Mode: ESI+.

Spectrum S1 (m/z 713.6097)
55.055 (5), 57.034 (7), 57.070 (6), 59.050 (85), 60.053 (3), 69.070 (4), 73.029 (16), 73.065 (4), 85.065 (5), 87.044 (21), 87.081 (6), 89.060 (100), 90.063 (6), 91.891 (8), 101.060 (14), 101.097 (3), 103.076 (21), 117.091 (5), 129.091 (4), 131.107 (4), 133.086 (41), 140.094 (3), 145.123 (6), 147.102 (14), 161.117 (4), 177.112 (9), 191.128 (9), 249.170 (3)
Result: By mass alone: 147.102 C7H15O3+, 145.123 C8H17O2+, 133.086 C6H13O3+, 103.076 C5H11O2+, 101.060 C5H9O2+, 89.060 C4H9O2+, 87.081 C5H11O+, 87.044 C4H7O2+, 73.029 C3H5O2+, 59.050 C3H7O+, 57.070 C4H9+, 57.034 C3H5O+, 55.055 C4H7+. RT = 422 s

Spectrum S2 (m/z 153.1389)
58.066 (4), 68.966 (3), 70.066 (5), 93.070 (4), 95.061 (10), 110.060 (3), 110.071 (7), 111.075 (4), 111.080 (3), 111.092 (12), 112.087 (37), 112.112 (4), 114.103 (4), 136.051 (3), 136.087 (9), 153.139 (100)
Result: Composition C9H17N2+; not identified further. This scan alone may not settle the call. RT = 404 s

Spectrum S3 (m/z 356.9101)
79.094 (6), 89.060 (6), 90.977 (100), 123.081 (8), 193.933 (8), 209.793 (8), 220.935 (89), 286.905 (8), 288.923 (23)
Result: By mass alone: 123.081 C8H11O+, 89.060 C4H9O2+. RT = 206 s

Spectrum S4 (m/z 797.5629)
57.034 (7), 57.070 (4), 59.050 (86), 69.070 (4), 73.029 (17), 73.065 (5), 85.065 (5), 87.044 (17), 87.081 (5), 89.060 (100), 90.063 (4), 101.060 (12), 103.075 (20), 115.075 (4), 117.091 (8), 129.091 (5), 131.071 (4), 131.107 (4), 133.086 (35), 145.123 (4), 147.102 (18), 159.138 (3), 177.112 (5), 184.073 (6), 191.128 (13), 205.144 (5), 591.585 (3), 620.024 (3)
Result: By mass alone: 147.102 C7H15O3+, 133.086 C6H13O3+, 129.091 C7H13O2+, 117.091 C6H13O2+, 103.075 C5H11O2+, 101.060 C5H9O2+, 89.060 C4H9O2+, 87.081 C5H11O+, 87.044 C4H7O2+, 73.065 C4H9O+, 73.029 C3H5O2+, 59.050 C3H7O+, 57.034 C3H5O+. RT = 423 s

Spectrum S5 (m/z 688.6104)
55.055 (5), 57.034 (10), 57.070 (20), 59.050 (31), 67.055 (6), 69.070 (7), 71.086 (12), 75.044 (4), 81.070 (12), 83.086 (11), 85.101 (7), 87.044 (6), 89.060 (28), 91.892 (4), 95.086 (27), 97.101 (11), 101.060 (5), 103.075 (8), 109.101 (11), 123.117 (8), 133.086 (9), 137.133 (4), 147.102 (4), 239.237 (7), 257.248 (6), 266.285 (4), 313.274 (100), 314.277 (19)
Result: Likely formula C40H78O7 ([M+NH4]+, ion C40H82NO7+). Class: Glycerolipids. RT = 431 s.
Ranked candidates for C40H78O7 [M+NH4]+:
6% CCCCCCCCCCCCCCCCCC(=O)OCC(O)COCC(O)COC(=O)CCCCCCCCCCCCCCC (in silico)
4% CCCCCCCCCCCCCCCCCC(=O)OCC(COC(=O)CCCCCCCCCCCCCCC)OCC(O)CO
4% CCCCCCCCCCCCCCCCCC(=O)OCC(CO)OC(CO)COC(=O)CCCCCCCCCCCCCCC
86% something else
Peaks:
55.055 C4H7+
57.034 C3H5O+
57.070 C4H9+
59.050 C3H7O+
67.055 C5H7+
69.070 C5H9+
71.086 C5H11+
75.044 C3H7O2+
81.070 C6H9+
83.086 C6H11+
85.101 C6H13+
87.044 C4H7O2+
95.086 C7H11+
97.101 C7H13+
101.060 C5H9O2+
103.075 C5H11O2+
109.101 C8H13+
123.117 C9H15+
239.237 C16H31O+
257.248 C16H33O2+
266.285 C18H36N+
313.274 C19H37O3+

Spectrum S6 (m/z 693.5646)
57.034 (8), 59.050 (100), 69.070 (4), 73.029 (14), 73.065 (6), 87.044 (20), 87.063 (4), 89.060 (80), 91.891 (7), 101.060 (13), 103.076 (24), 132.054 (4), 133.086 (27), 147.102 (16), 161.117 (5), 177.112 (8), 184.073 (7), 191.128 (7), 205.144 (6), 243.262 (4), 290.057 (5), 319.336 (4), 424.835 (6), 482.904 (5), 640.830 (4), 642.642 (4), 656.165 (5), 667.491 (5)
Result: By mass alone: 161.117 C8H17O3+, 147.102 C7H15O3+, 133.086 C6H13O3+, 103.076 C5H11O2+, 101.060 C5H9O2+, 89.060 C4H9O2+, 87.044 C4H7O2+, 73.065 C4H9O+, 73.029 C3H5O2+, 59.050 C3H7O+, 57.034 C3H5O+. RT = 420 s

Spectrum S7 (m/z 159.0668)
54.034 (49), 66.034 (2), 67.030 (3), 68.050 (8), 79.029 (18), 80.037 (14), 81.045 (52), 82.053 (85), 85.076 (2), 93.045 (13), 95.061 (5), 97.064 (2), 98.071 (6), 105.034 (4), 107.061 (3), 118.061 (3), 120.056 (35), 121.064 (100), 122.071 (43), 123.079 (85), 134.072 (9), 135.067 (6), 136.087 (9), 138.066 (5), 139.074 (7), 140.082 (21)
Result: Composition C8H7N4+; not identified further. This ion alone may not settle the call. RT = 479 s

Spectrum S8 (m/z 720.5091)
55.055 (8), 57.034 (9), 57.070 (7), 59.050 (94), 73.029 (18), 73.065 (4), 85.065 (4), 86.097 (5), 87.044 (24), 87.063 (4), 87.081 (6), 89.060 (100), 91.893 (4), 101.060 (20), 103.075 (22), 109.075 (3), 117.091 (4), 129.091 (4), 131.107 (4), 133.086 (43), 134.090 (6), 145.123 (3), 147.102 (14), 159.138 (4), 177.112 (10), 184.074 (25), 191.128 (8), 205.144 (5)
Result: By mass alone: 147.102 C7H15O3+, 133.086 C6H13O3+, 103.075 C5H11O2+, 101.060 C5H9O2+, 89.060 C4H9O2+, 87.081 C5H11O+, 87.044 C4H7O2+, 73.029 C3H5O2+, 59.050 C3H7O+, 57.070 C4H9+, 57.034 C3H5O+, 55.055 C4H7+. RT = 402 s

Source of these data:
Acquired on: Q Exactive
Run details: run type: blank; method: C18 positive mode DDA Q Exactive
Title: Maternal Infant Mouse Antibiotics
